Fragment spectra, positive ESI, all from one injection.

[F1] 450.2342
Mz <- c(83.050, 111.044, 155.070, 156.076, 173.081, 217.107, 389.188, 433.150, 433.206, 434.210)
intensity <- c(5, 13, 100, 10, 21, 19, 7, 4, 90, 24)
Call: Likely 1,4,7,14,17,20-hexaoxacyclohexacosane-8,13,21,26-tetrone, O=C1CCCCC(=O)OCCOCCOC(=O)CCCCC(=O)OCCOCCO1 (C20H32O10, [M+NH4]+). It comes off at 348 s.
Peak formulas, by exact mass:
  83.050 C5H7O+
  111.044 C6H7O2+
  155.070 C8H11O3+
  173.081 C8H13O4+
  217.107 C10H17O5+
  433.206 C20H33O10+ loss of NH3
Chance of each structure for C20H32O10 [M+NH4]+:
  1,4,7,14,17,20-hexaoxacyclohexacosane-8,13,21,26-tetrone, O=C1CCCCC(=O)OCCOCCOC(=O)CCCCC(=O)OCCOCCO1 (0.74)
  other (0.26)

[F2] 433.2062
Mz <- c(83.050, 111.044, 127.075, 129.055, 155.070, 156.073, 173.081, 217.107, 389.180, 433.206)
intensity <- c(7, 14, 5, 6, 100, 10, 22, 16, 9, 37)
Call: [M+H]+ of C20H32O10; best candidate, uncertain: 1,4,7,14,17,20-hexaoxacyclohexacosane-8,13,21,26-tetrone, O=C1CCCCC(=O)OCCOCCOC(=O)CCCCC(=O)OCCOCCO1. Likely class: Carboxylic acids and derivatives. It comes off at 347 s.
Peak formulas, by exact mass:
  83.050 C5H7O+
  111.044 C6H7O2+
  127.075 C7H11O2+
  129.055 C6H9O3+
  155.070 C8H11O3+
  173.081 C8H13O4+
  217.107 C10H17O5+
  389.180 C18H29O9+ loss of C2H4O
  433.206 C20H33O10+ precursor
Chance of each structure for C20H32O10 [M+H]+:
  1,4,7,14,17,20-hexaoxacyclohexacosane-8,13,21,26-tetrone, O=C1CCCCC(=O)OCCOCCOC(=O)CCCCC(=O)OCCOCCO1 (0.67)
  other (0.33)

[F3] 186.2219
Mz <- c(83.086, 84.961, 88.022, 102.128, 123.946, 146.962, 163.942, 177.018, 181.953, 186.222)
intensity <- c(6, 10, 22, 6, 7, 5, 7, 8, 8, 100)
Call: Ion formula probably C12H28N+. Possibly formed in the source. It comes off at 332 s.

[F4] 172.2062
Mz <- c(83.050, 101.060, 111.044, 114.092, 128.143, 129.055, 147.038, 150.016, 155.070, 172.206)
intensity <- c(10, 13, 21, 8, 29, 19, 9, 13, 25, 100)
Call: Ion formula probably C11H26N+. The call may need more than this one scan. It comes off at 351 s.

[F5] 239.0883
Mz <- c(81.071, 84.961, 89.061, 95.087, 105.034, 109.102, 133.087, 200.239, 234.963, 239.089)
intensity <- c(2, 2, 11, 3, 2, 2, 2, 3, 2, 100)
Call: [M+Na]+ of C10H16O5; best candidate, uncertain: Lactone G (AA-DEG), O=C1CCCCC(=O)OCCOCCO1. This ion alone may not settle the call. It comes off at 316 s.
Peak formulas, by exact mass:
  81.071 C6H9+ loss of C4H7NaO5
  89.061 C4H9O2+ loss of C6H7NaO3
  95.087 C7H11+ loss of C3H5NaO5
  105.034 C7H5O+ loss of C3H11NaO4
  109.102 C8H13+ loss of C2H3NaO5
  133.087 C6H13O3+ loss of C4H3NaO2
  239.089 C10H16NaO5+ precursor

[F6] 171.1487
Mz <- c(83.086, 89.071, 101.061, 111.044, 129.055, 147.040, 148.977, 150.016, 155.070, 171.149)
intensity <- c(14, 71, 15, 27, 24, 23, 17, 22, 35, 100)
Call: Ion C9H19N2O+, likely [M+H]+ of C9H18N2O; structure open. It comes off at 346 s.

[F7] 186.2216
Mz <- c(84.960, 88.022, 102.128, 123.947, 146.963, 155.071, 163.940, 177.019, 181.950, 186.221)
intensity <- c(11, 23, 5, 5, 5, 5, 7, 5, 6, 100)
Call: Ion formula probably C12H28N+. Possibly formed in the source. It comes off at 339 s.

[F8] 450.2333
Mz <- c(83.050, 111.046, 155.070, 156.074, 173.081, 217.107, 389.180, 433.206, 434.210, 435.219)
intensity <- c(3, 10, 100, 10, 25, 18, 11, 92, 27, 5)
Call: Likely 1,4,7,14,17,20-hexaoxacyclohexacosane-8,13,21,26-tetrone, O=C1CCCCC(=O)OCCOCCOC(=O)CCCCC(=O)OCCOCCO1 (C20H32O10, [M+NH4]+). It comes off at 321 s.
Peak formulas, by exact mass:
  111.046 C6H7O2+
  155.070 C8H11O3+
  173.081 C8H13O4+
  217.107 C10H17O5+
  389.180 C18H29O9+ loss of C2H7NO
  433.206 C20H33O10+ loss of NH3
Chance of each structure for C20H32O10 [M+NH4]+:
  1,4,7,14,17,20-hexaoxacyclohexacosane-8,13,21,26-tetrone, O=C1CCCCC(=O)OCCOCCOC(=O)CCCCC(=O)OCCOCCO1 (0.74)
  other (0.26)

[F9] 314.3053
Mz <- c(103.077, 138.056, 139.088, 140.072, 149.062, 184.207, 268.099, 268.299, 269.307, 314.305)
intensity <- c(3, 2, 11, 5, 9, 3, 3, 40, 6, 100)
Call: Ion C19H40NO2+, likely [M+H]+ of C19H39NO2; structure open. This scan alone may not settle the call. It comes off at 317 s.
Peak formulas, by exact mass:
  103.077 C5H11O2+
  184.207 C12H26N+ loss of C7H14O2
  268.299 C18H38N+ loss of CH2O2
  314.305 C19H40NO2+ precursor
Chance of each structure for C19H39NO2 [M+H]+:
  CCCCCCCCCCCC(NCCCCCC)C(=O)O (in silico) (0.11)
  other (0.89)

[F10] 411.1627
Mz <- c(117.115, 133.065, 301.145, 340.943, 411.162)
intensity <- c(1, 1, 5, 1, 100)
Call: [M+Na]+ of C18H28O9; best candidate, uncertain: 1,4,7,14,17-pentaoxacyclotricosane-8,13,18,23-tetrone, O=C1CCCCC(=O)OCCOC(=O)CCCCC(=O)OCCOCCO1. Likely class: Carboxylic acids and derivatives. This ion alone may not settle the call. It comes off at 328 s.
Peak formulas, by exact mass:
  133.065 C9H9O+
  301.145 C16H22NaO4+ loss of C2H6O5
  411.162 C18H28NaO9+ precursor

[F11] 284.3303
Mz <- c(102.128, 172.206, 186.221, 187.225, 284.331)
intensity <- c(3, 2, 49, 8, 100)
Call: Ion formula probably C19H42N+. It comes off at 338 s.
Peak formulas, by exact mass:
  102.128 C6H16N+ loss of C13H26
  186.221 C12H28N+ loss of C7H14
  284.331 C19H42N+ precursor

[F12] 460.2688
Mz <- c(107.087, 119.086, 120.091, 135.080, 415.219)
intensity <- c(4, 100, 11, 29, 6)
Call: Ion formula probably C26H38NO6+. This scan alone may not settle the call. It comes off at 330 s.
Peak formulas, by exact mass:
  107.087 C8H11+
  119.086 C9H11+
  135.080 C9H11O+

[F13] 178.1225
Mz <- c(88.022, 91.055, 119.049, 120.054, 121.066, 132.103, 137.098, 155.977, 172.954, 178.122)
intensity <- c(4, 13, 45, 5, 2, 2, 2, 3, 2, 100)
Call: Ion formula C11H16NO+; adduct and structure open. This scan alone may not settle the call. It comes off at 351 s.
Peak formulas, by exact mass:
  91.055 C7H7+ loss of C4H9NO
  119.049 C8H7O+ loss of C3H9N
  178.122 C11H16NO+ precursor

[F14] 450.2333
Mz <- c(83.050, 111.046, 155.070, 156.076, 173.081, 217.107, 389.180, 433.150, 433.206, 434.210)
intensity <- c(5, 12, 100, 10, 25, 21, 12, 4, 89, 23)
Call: Likely 1,4,7,14,17,20-hexaoxacyclohexacosane-8,13,21,26-tetrone, O=C1CCCCC(=O)OCCOCCOC(=O)CCCCC(=O)OCCOCCO1 (C20H32O10, [M+NH4]+). It comes off at 326 s.
Peak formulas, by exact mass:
  83.050 C5H7O+
  111.046 C6H7O2+
  155.070 C8H11O3+
  173.081 C8H13O4+
  217.107 C10H17O5+
  389.180 C18H29O9+ loss of C2H7NO
  433.206 C20H33O10+ loss of NH3
Chance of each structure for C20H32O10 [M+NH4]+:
  1,4,7,14,17,20-hexaoxacyclohexacosane-8,13,21,26-tetrone, O=C1CCCCC(=O)OCCOCCOC(=O)CCCCC(=O)OCCOCCO1 (0.74)
  other (0.26)

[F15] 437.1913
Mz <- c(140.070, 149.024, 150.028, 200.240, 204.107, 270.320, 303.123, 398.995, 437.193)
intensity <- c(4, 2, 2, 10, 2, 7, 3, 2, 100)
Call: Ion formula probably C24H30NaO6+. This scan alone may not settle the call. It comes off at 346 s.

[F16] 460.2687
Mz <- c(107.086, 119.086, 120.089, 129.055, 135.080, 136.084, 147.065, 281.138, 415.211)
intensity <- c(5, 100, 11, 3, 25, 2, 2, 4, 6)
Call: Ion formula probably C26H38NO6+. This scan alone may not settle the call. It comes off at 324 s.
Peak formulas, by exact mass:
  107.086 C8H11+
  119.086 C9H11+
  135.080 C9H11O+
  415.211 C24H31O6+ loss of C2H7N

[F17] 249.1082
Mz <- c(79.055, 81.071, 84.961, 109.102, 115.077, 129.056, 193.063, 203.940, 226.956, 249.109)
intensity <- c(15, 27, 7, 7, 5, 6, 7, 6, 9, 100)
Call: Ion formula probably C12H18NaO4+. This scan alone may not settle the call. It comes off at 348 s.
Peak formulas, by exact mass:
  79.055 C6H7+ loss of C6H11NaO4
  81.071 C6H9+ loss of C6H9NaO4
  109.102 C8H13+ loss of C4H5NaO4
  115.077 C6H11O2+ loss of C6H7NaO2
  129.056 C6H9O3+ loss of C6H9NaO
  249.109 C12H18NaO4+ precursor

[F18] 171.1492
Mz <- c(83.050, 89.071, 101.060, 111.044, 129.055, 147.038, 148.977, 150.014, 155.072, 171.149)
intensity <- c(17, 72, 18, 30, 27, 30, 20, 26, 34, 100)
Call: Ion C9H19N2O+, likely [M+H]+ of C9H18N2O; structure open. It comes off at 331 s.

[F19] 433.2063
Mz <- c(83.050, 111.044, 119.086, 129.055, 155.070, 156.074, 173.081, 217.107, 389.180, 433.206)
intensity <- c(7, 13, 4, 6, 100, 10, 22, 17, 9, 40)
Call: [M+H]+ of C20H32O10; best candidate, uncertain: 1,4,7,14,17,20-hexaoxacyclohexacosane-8,13,21,26-tetrone, O=C1CCCCC(=O)OCCOCCOC(=O)CCCCC(=O)OCCOCCO1. It comes off at 331 s.
Peak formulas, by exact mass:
  83.050 C5H7O+
  111.044 C6H7O2+
  119.086 C9H11+
  129.055 C6H9O3+
  155.070 C8H11O3+
  173.081 C8H13O4+
  217.107 C10H17O5+
  389.180 C18H29O9+ loss of C2H4O
  433.206 C20H33O10+ precursor
Chance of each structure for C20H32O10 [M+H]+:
  1,4,7,14,17,20-hexaoxacyclohexacosane-8,13,21,26-tetrone, O=C1CCCCC(=O)OCCOCCOC(=O)CCCCC(=O)OCCOCCO1 (0.67)
  other (0.33)

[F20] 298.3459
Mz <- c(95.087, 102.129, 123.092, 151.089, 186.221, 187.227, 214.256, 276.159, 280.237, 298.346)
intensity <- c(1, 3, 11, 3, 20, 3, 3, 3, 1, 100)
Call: Ion formula C20H44N+; adduct and structure open. This scan alone may not settle the call. It comes off at 344 s.
Peak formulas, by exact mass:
  102.129 C6H16N+ loss of C14H28
  186.221 C12H28N+ loss of C8H16
  214.256 C14H32N+ loss of C6H12
  298.346 C20H44N+ precursor

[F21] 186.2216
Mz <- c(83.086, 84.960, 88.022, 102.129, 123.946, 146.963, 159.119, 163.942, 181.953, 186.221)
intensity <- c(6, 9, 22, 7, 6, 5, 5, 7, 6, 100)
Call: Ion formula C12H28N+; adduct and structure open. Possibly formed in the source. It comes off at 325 s.

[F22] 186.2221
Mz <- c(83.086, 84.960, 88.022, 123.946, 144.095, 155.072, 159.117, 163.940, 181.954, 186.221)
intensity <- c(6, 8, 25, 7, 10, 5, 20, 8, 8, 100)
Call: Ion formula probably C12H28N+. Possibly formed in the source. It comes off at 319 s.

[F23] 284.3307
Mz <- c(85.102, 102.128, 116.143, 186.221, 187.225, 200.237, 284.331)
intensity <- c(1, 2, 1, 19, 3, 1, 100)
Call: Ion formula probably C19H42N+. It comes off at 349 s.
Peak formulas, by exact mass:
  102.128 C6H16N+ loss of C13H26
  186.221 C12H28N+ loss of C7H14
  200.237 C13H30N+ loss of C6H12
  284.331 C19H42N+ precursor

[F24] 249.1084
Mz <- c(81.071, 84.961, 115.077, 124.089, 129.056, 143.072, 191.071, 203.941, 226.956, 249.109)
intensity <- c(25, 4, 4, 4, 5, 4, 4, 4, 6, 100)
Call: Ion C12H18NaO4+, likely [M+Na]+ of C12H18O4; structure open. It comes off at 342 s.
Peak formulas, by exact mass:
  81.071 C6H9+ loss of C6H9NaO4
  115.077 C6H11O2+ loss of C6H7NaO2
  129.056 C6H9O3+ loss of C6H9NaO
  143.072 C7H11O3+ loss of C5H7NaO
  249.109 C12H18NaO4+ precursor

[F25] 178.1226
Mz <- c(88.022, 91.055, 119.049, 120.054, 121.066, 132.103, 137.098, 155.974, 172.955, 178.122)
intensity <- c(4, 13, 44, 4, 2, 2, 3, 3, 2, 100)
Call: Ion formula C11H16NO+; adduct and structure open. This scan alone may not settle the call. It comes off at 332 s.
Peak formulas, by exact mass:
  91.055 C7H7+ loss of C4H9NO
  119.049 C8H7O+ loss of C3H9N
  121.066 C8H9O+ loss of C3H7N
  137.098 C9H13O+ loss of C2H3N
  178.122 C11H16NO+ precursor

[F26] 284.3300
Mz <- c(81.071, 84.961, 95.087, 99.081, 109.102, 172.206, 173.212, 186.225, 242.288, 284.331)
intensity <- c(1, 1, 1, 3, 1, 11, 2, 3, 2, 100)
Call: Ion formula probably C19H42N+. This scan alone may not settle the call. It comes off at 327 s.
Peak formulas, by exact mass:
  172.206 C11H26N+ loss of C8H16
  242.288 C16H36N+ loss of C3H6
  284.331 C19H42N+ precursor

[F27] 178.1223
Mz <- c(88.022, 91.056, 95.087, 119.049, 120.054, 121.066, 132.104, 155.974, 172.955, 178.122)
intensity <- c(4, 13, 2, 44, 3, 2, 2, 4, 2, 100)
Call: Ion formula C11H16NO+; adduct and structure open. This scan alone may not settle the call. It comes off at 315 s.
Peak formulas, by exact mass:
  91.056 C7H7+ loss of C4H9NO
  95.087 C7H11+ loss of C4H5NO
  119.049 C8H7O+ loss of C3H9N
  121.066 C8H9O+ loss of C3H7N
  178.122 C11H16NO+ precursor

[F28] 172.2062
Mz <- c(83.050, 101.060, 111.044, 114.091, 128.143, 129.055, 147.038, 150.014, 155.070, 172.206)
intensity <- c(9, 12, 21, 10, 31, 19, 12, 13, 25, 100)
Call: Ion formula probably C11H26N+. The call may need more than this one scan. It comes off at 345 s.

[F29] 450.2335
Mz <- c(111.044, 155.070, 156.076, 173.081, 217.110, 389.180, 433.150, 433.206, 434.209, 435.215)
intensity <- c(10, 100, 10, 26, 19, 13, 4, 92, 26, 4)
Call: Likely 1,4,7,14,17,20-hexaoxacyclohexacosane-8,13,21,26-tetrone, O=C1CCCCC(=O)OCCOCCOC(=O)CCCCC(=O)OCCOCCO1 (C20H32O10, [M+NH4]+). It comes off at 331 s.
Peak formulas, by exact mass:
  111.044 C6H7O2+
  155.070 C8H11O3+
  173.081 C8H13O4+
  389.180 C18H29O9+ loss of C2H7NO
  433.206 C20H33O10+ loss of NH3
Chance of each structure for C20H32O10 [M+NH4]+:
  1,4,7,14,17,20-hexaoxacyclohexacosane-8,13,21,26-tetrone, O=C1CCCCC(=O)OCCOCCOC(=O)CCCCC(=O)OCCOCCO1 (0.74)
  other (0.26)

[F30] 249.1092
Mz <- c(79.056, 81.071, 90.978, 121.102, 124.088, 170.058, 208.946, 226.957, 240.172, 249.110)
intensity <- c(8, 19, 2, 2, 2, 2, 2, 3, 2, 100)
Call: Ion formula probably C12H18NaO4+. It comes off at 328 s.
Peak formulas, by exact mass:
  79.056 C6H7+ loss of C6H11NaO4
  81.071 C6H9+ loss of C6H9NaO4
  90.978 C3NaO2+ loss of C9H18O2
  121.102 C9H13+ loss of C3H5NaO4
  249.110 C12H18NaO4+ precursor
Chance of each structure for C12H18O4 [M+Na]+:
  diethyl 2-methylidenecyclopentane-1,1-dicarboxylate, C=C1CCCC1(C(=O)OCC)C(=O)OCC (0.14)
  2-cyclohex-2-en-1-yl-3-ethoxy-2-methyl-3-oxopropanoic acid, CCOC(=O)C(C)(C(=O)O)C1C=CCCC1 (0.03)
  other (0.83)

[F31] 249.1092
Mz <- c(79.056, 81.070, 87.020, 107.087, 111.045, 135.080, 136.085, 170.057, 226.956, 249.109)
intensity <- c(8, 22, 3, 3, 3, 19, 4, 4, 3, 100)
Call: Ion formula probably C12H18NaO4+. This scan alone may not settle the call. It comes off at 323 s.
Peak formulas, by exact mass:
  79.056 C6H7+ loss of C6H11NaO4
  81.070 C6H9+ loss of C6H9NaO4
  107.087 C8H11+ loss of C4H7NaO4
  111.045 C6H7O2+ loss of C6H11NaO2
  249.109 C12H18NaO4+ precursor

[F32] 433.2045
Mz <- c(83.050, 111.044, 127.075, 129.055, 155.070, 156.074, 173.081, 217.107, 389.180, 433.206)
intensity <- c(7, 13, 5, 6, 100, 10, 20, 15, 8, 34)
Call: [M+H]+ of C20H32O10; best candidate, uncertain: 1,4,7,14,17,20-hexaoxacyclohexacosane-8,13,21,26-tetrone, O=C1CCCCC(=O)OCCOCCOC(=O)CCCCC(=O)OCCOCCO1. It comes off at 336 s.
Peak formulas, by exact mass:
  83.050 C5H7O+
  111.044 C6H7O2+
  127.075 C7H11O2+
  129.055 C6H9O3+
  155.070 C8H11O3+
  173.081 C8H13O4+
  217.107 C10H17O5+
  389.180 C18H29O9+ loss of C2H4O
  433.206 C20H33O10+ precursor
Chance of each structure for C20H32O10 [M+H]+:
  1,4,7,14,17,20-hexaoxacyclohexacosane-8,13,21,26-tetrone, O=C1CCCCC(=O)OCCOCCOC(=O)CCCCC(=O)OCCOCCO1 (0.67)
  other (0.33)

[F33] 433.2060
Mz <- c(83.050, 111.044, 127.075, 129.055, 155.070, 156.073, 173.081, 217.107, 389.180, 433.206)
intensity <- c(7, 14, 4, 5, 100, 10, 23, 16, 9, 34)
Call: [M+H]+ of C20H32O10; best candidate, uncertain: 1,4,7,14,17,20-hexaoxacyclohexacosane-8,13,21,26-tetrone, O=C1CCCCC(=O)OCCOCCOC(=O)CCCCC(=O)OCCOCCO1. It comes off at 341 s.
Peak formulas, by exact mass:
  83.050 C5H7O+
  111.044 C6H7O2+
  127.075 C7H11O2+
  129.055 C6H9O3+
  155.070 C8H11O3+
  173.081 C8H13O4+
  217.107 C10H17O5+
  389.180 C18H29O9+ loss of C2H4O
  433.206 C20H33O10+ precursor
Chance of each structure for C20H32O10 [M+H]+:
  1,4,7,14,17,20-hexaoxacyclohexacosane-8,13,21,26-tetrone, O=C1CCCCC(=O)OCCOCCOC(=O)CCCCC(=O)OCCOCCO1 (0.67)
  other (0.33)

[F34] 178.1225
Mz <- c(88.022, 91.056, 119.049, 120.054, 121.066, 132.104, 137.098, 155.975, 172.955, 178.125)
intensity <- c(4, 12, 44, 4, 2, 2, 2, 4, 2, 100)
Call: Ion formula C11H16NO+; adduct and structure open. This scan alone may not settle the call. It comes off at 326 s.
Peak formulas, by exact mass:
  91.056 C7H7+ loss of C4H9NO
  119.049 C8H7O+ loss of C3H9N
  137.098 C9H13O+ loss of C2H3N
  178.125 C11H16NO+ precursor

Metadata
Organism or sample type: Homo sapiens
Acquired on: Q Exactive
Study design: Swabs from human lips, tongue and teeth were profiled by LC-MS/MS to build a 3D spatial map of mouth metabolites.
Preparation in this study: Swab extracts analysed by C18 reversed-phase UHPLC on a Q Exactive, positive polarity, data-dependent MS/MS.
Material: mouth swab
Method: C18 RP-UHPLC, Q Exactive, positive mode
Data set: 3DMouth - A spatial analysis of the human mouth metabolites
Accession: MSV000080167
